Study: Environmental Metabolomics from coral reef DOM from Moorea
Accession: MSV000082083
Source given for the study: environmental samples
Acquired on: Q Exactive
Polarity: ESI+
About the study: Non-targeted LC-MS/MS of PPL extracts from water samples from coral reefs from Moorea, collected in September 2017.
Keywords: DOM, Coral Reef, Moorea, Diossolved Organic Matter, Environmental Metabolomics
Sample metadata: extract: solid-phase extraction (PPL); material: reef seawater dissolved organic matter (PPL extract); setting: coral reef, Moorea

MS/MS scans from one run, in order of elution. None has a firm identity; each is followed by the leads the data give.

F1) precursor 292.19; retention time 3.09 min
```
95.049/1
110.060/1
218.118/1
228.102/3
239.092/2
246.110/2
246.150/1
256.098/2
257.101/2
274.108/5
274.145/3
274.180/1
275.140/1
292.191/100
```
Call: Low-mass fragments fit 110.060 C6H8NO+, 95.049 C6H7O+.

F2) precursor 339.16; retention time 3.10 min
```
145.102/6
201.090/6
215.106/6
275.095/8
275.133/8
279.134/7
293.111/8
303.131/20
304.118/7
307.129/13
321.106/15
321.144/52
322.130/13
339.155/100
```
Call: Probably not a sample metabolite as such: calcium adduct ion, CaC15H27N2O4+. Confidence 0.58.

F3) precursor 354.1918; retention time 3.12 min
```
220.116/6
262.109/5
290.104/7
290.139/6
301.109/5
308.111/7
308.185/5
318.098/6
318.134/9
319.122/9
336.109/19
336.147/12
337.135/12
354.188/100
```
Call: No confident match or formula.
